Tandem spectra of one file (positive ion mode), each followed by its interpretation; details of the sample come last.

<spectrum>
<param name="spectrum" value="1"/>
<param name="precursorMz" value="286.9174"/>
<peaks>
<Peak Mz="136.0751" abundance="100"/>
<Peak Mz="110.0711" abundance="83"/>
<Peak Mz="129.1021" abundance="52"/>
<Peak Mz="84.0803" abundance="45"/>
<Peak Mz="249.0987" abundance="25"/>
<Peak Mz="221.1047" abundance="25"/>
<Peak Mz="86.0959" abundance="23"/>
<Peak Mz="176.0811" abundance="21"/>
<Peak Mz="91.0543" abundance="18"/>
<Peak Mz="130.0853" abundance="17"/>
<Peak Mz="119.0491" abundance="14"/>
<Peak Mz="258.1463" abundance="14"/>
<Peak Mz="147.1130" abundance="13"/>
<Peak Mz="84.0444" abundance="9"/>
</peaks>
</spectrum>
Small ions: 86.0959 C5H12N+, 84.0803 C5H10N+, 84.0444 C4H6NO+. Commonly read as 86.0959 (leucine or isoleucine immonium), 84.0803 (lysine or pipecolate immonium), though other structures fit. Eluted at 0.7 min.

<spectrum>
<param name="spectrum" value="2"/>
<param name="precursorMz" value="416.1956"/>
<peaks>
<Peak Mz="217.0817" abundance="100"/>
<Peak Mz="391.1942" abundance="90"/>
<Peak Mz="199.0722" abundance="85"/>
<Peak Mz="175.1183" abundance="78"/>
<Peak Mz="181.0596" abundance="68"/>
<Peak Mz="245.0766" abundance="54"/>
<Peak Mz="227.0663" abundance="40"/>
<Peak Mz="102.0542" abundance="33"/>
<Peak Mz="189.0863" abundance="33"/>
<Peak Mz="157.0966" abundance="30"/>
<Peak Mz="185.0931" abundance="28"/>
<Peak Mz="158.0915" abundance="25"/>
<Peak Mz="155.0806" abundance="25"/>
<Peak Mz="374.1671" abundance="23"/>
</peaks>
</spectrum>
Small ions: 102.0542 C4H8NO2+. Eluted at 0.8 min.

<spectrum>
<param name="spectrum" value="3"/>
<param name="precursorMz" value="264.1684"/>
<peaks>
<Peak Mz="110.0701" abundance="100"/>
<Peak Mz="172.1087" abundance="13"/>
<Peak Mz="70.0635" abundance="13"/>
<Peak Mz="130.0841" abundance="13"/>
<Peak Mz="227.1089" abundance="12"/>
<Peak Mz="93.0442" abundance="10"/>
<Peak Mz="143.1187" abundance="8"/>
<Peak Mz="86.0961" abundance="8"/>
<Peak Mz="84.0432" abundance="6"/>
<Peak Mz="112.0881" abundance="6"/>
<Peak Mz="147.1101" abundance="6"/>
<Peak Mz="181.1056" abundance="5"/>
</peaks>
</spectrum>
Small ions: 86.0961 C5H12N+. Eluted at 0.8 min.

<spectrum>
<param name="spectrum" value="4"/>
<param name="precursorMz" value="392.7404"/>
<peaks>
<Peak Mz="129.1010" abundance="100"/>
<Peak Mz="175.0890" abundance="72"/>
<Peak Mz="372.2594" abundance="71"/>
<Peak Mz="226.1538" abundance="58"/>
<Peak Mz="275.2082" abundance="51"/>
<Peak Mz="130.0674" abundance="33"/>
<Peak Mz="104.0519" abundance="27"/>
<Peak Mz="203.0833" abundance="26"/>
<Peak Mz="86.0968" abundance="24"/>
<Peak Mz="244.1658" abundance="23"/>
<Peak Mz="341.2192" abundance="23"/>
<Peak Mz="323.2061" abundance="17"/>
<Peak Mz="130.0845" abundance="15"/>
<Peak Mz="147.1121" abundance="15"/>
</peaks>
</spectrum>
Small ions: 147.1121 C6H15N2O2+, 86.0968 C5H12N+. Commonly read as 86.0968 (leucine or isoleucine immonium), though other structures fit. Eluted at 1.0 min.

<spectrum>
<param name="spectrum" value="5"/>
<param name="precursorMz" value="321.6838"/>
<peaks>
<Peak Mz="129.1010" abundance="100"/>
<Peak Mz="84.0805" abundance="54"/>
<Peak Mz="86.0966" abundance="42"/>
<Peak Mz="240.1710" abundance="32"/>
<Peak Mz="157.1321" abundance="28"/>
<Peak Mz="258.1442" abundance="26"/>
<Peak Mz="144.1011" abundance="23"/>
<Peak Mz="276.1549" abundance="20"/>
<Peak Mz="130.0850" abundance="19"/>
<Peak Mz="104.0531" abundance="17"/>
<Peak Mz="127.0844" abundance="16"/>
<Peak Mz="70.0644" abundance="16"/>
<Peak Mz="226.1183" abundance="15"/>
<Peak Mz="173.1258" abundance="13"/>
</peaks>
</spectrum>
Small ions: 86.0966 C5H12N+, 84.0805 C5H10N+, 70.0644 C4H8N+. Commonly read as 86.0966 (leucine or isoleucine immonium), 84.0805 (lysine or pipecolate immonium), 70.0644 (proline immonium), though other structures fit. Eluted at 1.0 min.

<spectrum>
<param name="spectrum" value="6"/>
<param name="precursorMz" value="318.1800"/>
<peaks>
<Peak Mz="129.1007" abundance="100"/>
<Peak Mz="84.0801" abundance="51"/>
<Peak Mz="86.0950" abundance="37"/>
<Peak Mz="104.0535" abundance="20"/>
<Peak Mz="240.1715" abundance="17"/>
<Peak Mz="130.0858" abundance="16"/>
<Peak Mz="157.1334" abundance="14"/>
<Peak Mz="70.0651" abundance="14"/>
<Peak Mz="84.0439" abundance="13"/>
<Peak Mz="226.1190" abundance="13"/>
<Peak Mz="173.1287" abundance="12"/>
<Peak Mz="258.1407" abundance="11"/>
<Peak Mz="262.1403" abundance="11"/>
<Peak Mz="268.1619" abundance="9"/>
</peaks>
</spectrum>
Small ions: 84.0801 C5H10N+, 70.0651 C4H8N+. Commonly read as 84.0801 (lysine or pipecolate immonium), though other structures fit. Eluted at 1.0 min.

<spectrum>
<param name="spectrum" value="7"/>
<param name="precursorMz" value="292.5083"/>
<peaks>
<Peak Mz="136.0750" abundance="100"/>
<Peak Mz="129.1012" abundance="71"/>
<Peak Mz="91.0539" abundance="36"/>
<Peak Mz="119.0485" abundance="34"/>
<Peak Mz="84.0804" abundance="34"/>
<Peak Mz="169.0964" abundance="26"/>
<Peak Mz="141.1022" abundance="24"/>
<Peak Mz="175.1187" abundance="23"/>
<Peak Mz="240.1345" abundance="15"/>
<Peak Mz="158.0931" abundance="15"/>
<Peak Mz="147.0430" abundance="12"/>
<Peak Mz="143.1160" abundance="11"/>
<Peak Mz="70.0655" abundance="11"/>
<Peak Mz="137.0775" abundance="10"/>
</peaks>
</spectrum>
Small ions: 84.0804 C5H10N+, 70.0655 C4H8N+. Commonly read as 84.0804 (lysine or pipecolate immonium), though other structures fit. Eluted at 1.0 min.

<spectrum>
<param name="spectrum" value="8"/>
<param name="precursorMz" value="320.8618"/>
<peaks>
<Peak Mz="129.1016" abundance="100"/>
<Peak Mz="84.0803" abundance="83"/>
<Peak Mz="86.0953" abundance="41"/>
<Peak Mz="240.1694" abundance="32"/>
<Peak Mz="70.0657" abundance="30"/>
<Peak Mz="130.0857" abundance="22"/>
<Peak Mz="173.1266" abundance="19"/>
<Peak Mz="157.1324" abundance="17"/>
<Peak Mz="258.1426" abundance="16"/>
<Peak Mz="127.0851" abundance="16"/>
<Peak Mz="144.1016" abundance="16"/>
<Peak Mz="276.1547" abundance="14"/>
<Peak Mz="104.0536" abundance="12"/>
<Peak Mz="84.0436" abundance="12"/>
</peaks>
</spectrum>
Small ions: 86.0953 C5H12N+, 84.0803 C5H10N+, 70.0657 C4H8N+. Commonly read as 86.0953 (leucine or isoleucine immonium), 84.0803 (lysine or pipecolate immonium), 70.0657 (proline immonium), though other structures fit. Eluted at 1.1 min.

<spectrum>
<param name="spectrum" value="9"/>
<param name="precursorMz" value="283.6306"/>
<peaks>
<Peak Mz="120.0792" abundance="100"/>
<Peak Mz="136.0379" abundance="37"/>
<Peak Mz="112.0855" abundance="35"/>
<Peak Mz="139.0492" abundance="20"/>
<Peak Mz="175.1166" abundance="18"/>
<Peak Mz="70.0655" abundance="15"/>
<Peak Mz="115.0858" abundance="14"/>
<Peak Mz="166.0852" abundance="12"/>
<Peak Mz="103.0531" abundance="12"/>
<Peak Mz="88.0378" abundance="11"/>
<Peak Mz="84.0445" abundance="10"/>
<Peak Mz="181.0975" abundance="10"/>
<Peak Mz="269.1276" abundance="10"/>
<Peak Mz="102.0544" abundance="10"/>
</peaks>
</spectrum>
Small ions: 70.0655 C4H8N+. Eluted at 1.3 min.

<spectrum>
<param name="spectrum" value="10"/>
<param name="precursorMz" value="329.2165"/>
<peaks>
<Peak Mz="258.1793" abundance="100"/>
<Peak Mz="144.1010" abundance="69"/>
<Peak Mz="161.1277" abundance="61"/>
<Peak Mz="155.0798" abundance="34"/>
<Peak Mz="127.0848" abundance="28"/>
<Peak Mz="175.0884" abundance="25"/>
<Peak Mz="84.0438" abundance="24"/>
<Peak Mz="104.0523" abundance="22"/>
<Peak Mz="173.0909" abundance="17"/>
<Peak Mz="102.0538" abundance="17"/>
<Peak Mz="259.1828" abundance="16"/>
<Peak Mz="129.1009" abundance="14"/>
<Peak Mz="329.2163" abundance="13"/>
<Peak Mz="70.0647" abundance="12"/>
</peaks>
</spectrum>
Small ions: 102.0538 C4H8NO2+, 70.0647 C4H8N+. Eluted at 1.4 min.

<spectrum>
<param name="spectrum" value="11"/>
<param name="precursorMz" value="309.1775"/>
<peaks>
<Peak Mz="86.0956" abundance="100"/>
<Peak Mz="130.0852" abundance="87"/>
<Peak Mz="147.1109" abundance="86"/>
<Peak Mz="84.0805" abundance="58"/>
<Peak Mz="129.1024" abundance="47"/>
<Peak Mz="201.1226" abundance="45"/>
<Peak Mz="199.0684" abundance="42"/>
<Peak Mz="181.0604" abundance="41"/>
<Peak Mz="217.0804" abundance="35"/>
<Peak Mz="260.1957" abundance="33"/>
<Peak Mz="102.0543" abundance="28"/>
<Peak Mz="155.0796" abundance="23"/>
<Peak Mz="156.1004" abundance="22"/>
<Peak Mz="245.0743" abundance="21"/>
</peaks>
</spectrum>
Small ions: 102.0543 C4H8NO2+, 86.0956 C5H12N+, 84.0805 C5H10N+. Commonly read as 86.0956 (leucine or isoleucine immonium), 84.0805 (lysine or pipecolate immonium), though other structures fit. Eluted at 1.5 min.

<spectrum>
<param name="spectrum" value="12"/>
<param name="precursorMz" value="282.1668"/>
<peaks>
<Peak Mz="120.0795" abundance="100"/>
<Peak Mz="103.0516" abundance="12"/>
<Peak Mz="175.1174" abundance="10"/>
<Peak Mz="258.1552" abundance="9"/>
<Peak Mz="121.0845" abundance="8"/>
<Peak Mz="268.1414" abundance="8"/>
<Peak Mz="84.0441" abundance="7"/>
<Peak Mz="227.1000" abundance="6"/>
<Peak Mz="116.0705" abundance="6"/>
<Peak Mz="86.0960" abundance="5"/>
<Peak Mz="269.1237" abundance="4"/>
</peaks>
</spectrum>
Small ions: 116.0705 C5H10NO2+, 86.0960 C5H12N+. Eluted at 1.5 min.

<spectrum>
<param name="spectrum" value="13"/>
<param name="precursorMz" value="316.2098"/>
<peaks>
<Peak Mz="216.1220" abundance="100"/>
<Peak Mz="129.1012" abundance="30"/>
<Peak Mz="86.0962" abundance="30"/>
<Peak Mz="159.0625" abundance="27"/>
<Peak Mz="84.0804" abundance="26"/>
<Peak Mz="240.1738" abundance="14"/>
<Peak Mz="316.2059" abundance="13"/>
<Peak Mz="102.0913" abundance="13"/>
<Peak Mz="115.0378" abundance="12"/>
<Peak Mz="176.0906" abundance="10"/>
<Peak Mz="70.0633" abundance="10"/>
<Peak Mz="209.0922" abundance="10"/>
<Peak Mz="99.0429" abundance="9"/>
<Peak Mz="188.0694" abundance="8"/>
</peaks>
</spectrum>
Small ions: 86.0962 C5H12N+, 84.0804 C5H10N+. Commonly read as 86.0962 (leucine or isoleucine immonium), 84.0804 (lysine or pipecolate immonium), though other structures fit. Eluted at 1.6 min.

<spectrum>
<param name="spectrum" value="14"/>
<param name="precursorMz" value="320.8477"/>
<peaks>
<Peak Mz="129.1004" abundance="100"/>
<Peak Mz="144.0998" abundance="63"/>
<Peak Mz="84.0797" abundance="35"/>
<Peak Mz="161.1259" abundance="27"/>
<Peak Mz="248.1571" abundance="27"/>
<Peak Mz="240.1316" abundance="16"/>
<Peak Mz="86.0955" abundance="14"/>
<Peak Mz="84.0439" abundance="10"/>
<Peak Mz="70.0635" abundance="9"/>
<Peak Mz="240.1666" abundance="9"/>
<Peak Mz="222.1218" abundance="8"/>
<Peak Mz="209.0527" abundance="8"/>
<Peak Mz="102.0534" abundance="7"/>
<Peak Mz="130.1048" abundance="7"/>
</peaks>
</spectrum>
Small ions: 86.0955 C5H12N+, 84.0797 C5H10N+. Commonly read as 84.0797 (lysine or pipecolate immonium), though other structures fit. Eluted at 1.8 min.

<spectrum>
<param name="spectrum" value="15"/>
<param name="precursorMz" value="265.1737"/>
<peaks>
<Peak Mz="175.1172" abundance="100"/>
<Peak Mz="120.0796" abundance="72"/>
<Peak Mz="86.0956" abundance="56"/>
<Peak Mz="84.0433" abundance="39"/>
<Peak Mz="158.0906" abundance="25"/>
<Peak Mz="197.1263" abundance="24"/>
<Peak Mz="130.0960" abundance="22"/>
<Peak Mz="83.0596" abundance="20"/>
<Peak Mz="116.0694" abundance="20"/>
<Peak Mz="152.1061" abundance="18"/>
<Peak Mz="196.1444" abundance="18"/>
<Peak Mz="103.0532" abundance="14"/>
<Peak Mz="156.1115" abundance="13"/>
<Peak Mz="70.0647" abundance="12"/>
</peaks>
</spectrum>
Small ions: 116.0694 C5H10NO2+, 86.0956 C5H12N+, 70.0647 C4H8N+. Commonly read as 86.0956 (leucine or isoleucine immonium), though other structures fit. Eluted at 1.8 min.

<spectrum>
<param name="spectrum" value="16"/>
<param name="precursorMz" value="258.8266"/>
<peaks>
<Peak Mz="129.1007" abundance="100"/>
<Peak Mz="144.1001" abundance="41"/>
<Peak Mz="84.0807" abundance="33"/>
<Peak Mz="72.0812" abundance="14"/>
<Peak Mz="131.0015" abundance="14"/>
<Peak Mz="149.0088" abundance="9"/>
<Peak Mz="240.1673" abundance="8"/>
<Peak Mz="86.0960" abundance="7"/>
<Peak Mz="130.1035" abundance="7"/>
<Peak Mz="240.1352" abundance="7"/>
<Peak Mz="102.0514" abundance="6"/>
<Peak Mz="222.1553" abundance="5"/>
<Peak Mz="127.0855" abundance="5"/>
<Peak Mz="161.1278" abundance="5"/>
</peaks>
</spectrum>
Unassigned. Eluted at 1.8 min.

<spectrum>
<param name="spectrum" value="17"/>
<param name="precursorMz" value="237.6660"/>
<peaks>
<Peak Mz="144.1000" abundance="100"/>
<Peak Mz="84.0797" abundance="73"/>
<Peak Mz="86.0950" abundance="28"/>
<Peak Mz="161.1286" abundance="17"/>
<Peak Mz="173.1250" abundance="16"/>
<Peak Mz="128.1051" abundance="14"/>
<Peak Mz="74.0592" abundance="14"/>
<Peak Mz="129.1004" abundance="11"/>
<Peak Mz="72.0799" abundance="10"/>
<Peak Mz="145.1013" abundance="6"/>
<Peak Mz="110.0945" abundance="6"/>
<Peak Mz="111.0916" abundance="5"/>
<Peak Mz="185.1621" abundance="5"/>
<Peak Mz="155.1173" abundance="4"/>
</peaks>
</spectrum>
Unknown. Eluted at 1.9 min.

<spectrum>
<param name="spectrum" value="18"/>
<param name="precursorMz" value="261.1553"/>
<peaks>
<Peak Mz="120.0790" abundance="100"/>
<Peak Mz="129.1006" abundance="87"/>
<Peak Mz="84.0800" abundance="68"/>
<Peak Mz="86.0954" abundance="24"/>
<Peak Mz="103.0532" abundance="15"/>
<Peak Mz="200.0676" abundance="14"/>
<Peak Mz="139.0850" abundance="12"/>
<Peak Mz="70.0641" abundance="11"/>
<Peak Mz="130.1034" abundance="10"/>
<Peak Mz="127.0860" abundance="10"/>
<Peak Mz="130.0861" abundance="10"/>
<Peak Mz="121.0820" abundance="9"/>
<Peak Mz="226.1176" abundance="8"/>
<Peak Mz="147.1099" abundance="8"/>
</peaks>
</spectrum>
Small ions: 86.0954 C5H12N+, 84.0800 C5H10N+, 70.0641 C4H8N+. Commonly read as 86.0954 (leucine or isoleucine immonium), 84.0800 (lysine or pipecolate immonium), though other structures fit. Eluted at 2.0 min.

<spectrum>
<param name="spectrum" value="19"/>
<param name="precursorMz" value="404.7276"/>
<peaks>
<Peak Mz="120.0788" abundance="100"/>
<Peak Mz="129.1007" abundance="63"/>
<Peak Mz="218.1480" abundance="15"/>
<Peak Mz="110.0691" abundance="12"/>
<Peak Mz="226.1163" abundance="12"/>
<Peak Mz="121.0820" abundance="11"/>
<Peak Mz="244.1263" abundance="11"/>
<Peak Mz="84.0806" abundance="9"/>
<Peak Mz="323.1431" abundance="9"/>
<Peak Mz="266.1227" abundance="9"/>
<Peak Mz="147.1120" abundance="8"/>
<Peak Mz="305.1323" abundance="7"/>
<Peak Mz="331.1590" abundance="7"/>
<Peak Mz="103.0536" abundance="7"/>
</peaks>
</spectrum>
Small ions: 147.1120 C6H15N2O2+, 84.0806 C5H10N+. Eluted at 2.0 min.

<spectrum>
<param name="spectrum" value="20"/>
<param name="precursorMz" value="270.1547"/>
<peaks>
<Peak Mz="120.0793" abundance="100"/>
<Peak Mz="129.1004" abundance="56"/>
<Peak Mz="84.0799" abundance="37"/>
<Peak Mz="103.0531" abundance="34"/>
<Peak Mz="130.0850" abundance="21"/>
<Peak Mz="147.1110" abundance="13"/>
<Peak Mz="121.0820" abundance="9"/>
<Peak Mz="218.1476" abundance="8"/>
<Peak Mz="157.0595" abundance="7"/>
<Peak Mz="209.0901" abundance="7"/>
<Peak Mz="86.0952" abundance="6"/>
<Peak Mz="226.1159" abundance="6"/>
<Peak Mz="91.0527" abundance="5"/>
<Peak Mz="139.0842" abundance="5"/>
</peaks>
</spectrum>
Small ions: 86.0952 C5H12N+, 84.0799 C5H10N+. Commonly read as 84.0799 (lysine or pipecolate immonium), though other structures fit. Eluted at 2.0 min.

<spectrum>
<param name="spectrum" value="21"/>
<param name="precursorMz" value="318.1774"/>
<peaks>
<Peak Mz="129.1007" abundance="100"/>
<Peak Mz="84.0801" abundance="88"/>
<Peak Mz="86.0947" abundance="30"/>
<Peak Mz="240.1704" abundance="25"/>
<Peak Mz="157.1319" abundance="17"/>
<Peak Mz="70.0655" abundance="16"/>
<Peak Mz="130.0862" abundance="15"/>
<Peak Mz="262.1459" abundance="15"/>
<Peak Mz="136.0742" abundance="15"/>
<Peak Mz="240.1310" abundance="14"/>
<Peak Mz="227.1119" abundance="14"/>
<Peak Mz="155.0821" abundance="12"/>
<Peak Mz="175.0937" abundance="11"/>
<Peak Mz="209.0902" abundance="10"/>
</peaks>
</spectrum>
Precursor loses C3H9NO2 to 227.1119. Small ions: 84.0801 C5H10N+, 70.0655 C4H8N+. Commonly read as 84.0801 (lysine or pipecolate immonium), 70.0655 (proline immonium), though other structures fit. Eluted at 2.1 min.

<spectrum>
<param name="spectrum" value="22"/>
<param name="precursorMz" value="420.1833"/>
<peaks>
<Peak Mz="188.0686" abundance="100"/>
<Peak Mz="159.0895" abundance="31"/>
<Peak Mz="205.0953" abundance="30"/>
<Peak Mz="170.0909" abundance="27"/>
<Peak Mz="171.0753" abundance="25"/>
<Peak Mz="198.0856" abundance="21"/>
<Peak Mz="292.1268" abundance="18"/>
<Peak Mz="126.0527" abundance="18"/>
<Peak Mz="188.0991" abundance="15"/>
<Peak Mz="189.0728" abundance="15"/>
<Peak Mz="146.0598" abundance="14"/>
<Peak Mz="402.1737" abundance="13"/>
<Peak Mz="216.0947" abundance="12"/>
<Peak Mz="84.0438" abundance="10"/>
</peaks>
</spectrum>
No annotation. Eluted at 2.1 min.

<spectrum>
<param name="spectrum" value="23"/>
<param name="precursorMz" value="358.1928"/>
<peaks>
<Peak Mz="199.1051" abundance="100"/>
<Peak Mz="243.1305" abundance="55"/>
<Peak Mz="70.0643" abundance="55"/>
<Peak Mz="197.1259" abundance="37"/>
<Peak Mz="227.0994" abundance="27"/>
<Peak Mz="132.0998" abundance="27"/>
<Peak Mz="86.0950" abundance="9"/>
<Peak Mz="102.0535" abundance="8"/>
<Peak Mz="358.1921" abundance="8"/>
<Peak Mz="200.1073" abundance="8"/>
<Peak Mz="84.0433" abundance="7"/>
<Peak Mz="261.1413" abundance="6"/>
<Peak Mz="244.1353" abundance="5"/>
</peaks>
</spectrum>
Small ions: 70.0643 C4H8N+. Commonly read as 70.0643 (proline immonium), though other structures fit. Eluted at 2.2 min.

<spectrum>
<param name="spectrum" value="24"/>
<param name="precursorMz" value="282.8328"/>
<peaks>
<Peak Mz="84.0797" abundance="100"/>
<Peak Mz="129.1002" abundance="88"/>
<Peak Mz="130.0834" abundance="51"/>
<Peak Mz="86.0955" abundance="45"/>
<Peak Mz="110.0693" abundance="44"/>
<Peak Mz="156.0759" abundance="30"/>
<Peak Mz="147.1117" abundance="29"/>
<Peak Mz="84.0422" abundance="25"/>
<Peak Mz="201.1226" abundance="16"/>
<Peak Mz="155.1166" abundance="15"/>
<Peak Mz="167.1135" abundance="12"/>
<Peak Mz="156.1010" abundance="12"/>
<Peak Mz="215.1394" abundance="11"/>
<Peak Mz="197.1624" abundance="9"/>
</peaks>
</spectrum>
No annotation. Eluted at 2.3 min.

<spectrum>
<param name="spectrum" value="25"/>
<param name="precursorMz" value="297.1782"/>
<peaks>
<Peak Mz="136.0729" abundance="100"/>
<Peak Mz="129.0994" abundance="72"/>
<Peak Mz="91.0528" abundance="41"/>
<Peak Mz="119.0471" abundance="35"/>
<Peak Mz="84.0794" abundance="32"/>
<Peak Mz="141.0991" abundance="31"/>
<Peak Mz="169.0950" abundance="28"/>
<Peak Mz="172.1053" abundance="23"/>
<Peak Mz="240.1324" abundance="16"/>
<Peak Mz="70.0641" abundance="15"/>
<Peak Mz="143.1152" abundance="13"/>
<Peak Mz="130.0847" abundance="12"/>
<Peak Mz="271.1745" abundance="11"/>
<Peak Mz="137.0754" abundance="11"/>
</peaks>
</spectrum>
Small ions: 70.0641 C4H8N+. Eluted at 2.4 min.

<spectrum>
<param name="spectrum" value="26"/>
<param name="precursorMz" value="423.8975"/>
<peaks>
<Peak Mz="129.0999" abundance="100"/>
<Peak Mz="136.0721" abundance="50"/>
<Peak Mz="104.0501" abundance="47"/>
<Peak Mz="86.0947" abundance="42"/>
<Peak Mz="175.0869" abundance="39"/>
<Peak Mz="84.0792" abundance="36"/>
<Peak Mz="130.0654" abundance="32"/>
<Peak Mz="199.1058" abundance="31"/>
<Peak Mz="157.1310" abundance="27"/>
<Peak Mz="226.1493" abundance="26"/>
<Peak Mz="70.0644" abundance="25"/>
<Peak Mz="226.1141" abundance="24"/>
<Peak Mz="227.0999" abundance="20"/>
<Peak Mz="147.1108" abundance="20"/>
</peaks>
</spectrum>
Small ions: 130.0654 C9H8N+, 104.0501 C7H6N+, 70.0644 C4H8N+. Commonly read as 130.0654 (indole methylene), 70.0644 (proline immonium), though other structures fit. Eluted at 2.6 min.

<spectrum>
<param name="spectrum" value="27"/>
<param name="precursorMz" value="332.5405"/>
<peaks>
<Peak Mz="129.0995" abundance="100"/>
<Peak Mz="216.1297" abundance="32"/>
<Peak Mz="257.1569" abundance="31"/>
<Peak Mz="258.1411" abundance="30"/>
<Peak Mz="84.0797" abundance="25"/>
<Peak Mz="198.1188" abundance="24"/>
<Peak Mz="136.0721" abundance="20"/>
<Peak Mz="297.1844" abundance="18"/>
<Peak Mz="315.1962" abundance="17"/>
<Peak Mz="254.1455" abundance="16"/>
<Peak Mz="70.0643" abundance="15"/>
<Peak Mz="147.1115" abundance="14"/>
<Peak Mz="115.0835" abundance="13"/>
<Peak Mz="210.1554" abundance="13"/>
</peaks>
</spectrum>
Small ions: 84.0797 C5H10N+, 70.0643 C4H8N+. Commonly read as 84.0797 (lysine or pipecolate immonium), though other structures fit. Eluted at 2.7 min.

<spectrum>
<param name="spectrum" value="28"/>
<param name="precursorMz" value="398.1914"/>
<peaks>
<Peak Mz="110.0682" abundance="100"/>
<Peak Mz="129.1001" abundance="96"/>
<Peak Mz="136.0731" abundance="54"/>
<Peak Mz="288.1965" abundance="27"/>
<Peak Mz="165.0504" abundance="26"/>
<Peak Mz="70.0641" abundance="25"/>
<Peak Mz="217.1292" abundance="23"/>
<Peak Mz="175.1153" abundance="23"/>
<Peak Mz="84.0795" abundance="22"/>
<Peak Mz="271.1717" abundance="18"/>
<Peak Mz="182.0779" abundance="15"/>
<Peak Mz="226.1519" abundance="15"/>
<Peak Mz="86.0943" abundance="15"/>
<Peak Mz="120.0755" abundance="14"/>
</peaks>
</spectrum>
Small ions: 84.0795 C5H10N+, 70.0641 C4H8N+. Commonly read as 84.0795 (lysine or pipecolate immonium), 70.0641 (proline immonium), though other structures fit. Eluted at 2.7 min.

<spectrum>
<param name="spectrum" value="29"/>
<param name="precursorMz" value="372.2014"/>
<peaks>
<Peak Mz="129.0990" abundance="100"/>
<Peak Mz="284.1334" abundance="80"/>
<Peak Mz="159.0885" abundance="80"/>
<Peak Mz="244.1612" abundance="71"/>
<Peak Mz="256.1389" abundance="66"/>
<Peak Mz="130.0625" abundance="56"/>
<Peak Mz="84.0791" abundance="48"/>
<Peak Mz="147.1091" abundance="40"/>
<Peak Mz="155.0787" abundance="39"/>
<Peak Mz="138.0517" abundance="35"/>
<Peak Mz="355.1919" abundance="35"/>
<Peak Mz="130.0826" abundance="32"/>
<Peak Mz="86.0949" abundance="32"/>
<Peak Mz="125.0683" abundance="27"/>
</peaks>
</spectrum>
No confident match or formula. Eluted at 2.7 min.

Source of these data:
Sample origin: Mus musculus
Instrument: impact
Study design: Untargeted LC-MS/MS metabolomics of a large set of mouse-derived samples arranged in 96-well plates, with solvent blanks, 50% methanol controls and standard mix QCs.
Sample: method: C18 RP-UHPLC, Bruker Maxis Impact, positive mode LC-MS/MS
